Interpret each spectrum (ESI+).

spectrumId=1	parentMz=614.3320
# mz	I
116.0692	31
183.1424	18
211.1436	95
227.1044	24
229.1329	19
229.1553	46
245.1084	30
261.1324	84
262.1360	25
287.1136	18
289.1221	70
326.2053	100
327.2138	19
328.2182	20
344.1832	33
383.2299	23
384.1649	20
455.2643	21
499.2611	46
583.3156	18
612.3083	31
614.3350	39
Low-mass fragments fit 116.0692 C5H10NO2+. Retention 3.9 min.

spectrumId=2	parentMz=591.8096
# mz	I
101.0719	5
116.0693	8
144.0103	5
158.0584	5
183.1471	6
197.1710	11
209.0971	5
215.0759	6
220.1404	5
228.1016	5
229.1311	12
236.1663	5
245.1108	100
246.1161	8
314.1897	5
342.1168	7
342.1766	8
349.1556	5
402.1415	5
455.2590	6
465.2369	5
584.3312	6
Low-mass fragments fit 116.0693 C5H10NO2+, 101.0719 C4H9N2O+. Retention 4.4 min.

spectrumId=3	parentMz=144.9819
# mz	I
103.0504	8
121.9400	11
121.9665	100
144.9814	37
Best ion formula, uncertain: C5H2N2NaS+. This scan alone may not settle the call. Some main peaks are unassigned, so the spectrum may be mixed. Retention 5.1 min.

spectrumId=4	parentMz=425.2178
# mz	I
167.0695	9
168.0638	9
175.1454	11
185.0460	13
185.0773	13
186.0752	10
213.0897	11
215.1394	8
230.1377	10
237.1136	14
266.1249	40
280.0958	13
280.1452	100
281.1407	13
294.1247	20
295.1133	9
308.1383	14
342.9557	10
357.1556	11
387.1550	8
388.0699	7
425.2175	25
Mass differences fit C5H8 to 357.1556. Candidate ion formulas, none certain: C23H29N4O4+ 0.13. Retention 5.4 min.

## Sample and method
Species: Staphylococcus epidermidis
Mass spectrometer: maXis
Medium: Tryptic Soy Broth
Material: bacterial culture supernatant extract
Extract: methanol
Setting: healthy human skin isolate
Project: Staphylococcus healthy skin isolates
